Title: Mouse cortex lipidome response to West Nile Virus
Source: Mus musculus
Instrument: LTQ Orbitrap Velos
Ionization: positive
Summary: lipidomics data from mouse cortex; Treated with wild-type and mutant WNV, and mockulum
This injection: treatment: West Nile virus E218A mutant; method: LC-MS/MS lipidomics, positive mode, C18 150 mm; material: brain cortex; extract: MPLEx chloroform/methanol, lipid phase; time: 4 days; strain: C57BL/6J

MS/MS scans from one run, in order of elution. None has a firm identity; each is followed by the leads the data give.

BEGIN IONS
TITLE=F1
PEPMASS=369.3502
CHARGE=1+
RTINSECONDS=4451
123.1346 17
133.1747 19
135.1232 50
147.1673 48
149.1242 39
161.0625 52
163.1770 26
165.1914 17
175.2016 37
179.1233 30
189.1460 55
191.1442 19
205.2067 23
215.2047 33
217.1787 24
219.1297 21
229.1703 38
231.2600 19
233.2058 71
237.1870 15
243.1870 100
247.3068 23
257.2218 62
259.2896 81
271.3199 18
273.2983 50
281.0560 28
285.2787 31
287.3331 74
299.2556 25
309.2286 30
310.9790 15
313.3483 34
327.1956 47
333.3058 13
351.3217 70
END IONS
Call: The ion is C27H45+. This scan alone may not settle the call. Much of the strong signal is not assigned to this ion.

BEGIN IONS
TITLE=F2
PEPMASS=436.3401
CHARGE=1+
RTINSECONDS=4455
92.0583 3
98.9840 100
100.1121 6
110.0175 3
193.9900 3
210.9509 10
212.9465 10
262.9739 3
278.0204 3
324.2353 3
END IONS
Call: Tentative composition C26H46NO4+. This scan alone may not settle the call. Much of the strong signal is not assigned to this ion.

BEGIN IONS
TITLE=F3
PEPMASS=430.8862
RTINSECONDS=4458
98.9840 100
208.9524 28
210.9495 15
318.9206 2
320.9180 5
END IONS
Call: Reads as inorganic or metal-containing ion.

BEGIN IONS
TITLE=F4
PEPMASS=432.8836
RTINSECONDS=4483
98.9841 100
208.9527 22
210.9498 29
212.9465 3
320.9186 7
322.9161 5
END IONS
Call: Reads as inorganic or metal-containing ion.

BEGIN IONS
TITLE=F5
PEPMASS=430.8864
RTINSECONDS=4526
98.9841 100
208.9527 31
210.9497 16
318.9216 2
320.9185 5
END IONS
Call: Reads as inorganic or metal-containing ion.

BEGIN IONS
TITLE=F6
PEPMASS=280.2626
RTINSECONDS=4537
110.1374 2
161.2010 4
168.0243 3
198.1487 3
203.1082 3
220.1244 4
224.2438 4
245.2650 19
262.0456 5
263.2356 100 C18H31O+ (NH3 lost)
END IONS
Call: The ion is C18H34NO+. This scan alone may not settle the call.

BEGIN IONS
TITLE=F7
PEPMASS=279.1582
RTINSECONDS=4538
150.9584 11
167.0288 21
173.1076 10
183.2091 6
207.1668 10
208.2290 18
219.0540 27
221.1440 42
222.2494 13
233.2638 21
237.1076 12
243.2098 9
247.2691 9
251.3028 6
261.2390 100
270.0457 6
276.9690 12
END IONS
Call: The ion is C16H23O4+. This scan alone may not settle the call. Much of the strong signal is not assigned to this ion.

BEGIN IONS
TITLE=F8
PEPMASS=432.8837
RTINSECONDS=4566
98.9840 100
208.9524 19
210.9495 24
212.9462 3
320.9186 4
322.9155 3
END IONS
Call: Reads as inorganic or metal-containing ion.

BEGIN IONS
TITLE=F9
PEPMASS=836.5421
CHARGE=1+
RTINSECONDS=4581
146.9819 5
162.8170 5
167.9792 11
184.0729 100 C5H15NO4P+
185.0768 9
185.9739 4
185.9892 6
277.7013 4
277.7204 4
292.1123 4 C22H14N+
325.1732 5
339.6591 4
341.3026 5
373.2061 6
431.9823 4
487.2216 9
510.2282 4
510.2619 4
538.3777 4
552.2466 7
592.6014 5
638.2620 4
651.5347 6 C43H71O4+
END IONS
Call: Tentative composition C46H79NO10P+. This scan alone may not settle the call.

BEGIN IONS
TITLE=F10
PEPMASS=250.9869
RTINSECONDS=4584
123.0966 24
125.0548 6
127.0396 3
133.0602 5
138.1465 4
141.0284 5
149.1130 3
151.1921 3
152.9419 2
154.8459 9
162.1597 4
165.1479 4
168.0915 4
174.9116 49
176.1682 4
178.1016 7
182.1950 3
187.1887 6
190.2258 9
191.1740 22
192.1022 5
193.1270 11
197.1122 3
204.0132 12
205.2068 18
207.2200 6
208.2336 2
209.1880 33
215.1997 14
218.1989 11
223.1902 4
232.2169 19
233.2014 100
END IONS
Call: Reads as inorganic or metal-containing ion. This scan alone may not settle the call.

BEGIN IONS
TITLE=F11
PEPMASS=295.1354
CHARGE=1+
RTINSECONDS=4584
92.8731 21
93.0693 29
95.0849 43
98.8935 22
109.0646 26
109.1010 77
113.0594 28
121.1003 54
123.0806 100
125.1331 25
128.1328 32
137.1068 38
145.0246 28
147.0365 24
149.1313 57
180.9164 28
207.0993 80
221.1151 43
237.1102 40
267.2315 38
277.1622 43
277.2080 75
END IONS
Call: By mass alone: 137.1068 C8H13N2+, 123.0806 C8H11O+, 121.1003 C9H13+, 113.0594 C6H9O2+, 109.1010 C8H13+, 109.0646 C7H9O+, 95.0849 C7H11+, 93.0693 C7H9+. No confident formula. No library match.

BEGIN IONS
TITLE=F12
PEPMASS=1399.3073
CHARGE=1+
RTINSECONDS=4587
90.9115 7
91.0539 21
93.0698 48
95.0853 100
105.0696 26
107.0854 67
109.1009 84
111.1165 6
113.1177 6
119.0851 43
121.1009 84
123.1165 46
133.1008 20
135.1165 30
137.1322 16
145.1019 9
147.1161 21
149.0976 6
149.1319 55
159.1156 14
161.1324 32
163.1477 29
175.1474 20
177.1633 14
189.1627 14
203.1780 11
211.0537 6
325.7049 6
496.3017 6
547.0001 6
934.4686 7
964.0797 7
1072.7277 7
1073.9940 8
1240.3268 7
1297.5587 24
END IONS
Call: By mass alone: 163.1477 C12H19+, 161.1324 C12H17+, 149.1319 C11H17+, 147.1161 C11H15+, 137.1322 C10H17+, 135.1165 C10H15+, 133.1008 C10H13+, 123.1165 C9H15+, 121.1009 C9H13+, 119.0851 C9H11+, 111.1165 C8H15+, 109.1009 C8H13+, 107.0854 C8H11+, 105.0696 C8H9+, 95.0853 C7H11+, 93.0698 C7H9+, 91.0539 C7H7+. No confident formula. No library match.

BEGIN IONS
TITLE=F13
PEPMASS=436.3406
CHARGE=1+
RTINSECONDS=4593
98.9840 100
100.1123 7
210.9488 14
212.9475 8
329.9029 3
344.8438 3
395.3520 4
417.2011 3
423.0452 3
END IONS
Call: Tentative composition C26H46NO4+. This scan alone may not settle the call. Much of the strong signal is not assigned to this ion.

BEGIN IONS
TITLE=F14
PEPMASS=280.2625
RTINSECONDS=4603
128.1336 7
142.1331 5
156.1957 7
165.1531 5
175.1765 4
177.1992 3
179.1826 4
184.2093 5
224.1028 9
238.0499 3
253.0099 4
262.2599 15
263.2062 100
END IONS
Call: The ion is C18H34NO+. This scan alone may not settle the call. Much of the strong signal is not assigned to this ion.

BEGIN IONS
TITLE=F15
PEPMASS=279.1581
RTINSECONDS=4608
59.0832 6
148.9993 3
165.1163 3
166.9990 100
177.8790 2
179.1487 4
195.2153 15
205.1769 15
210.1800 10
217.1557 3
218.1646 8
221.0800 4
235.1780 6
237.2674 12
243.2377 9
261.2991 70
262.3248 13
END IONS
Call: The ion is C16H23O4+. This scan alone may not settle the call. Much of the strong signal is not assigned to this ion.
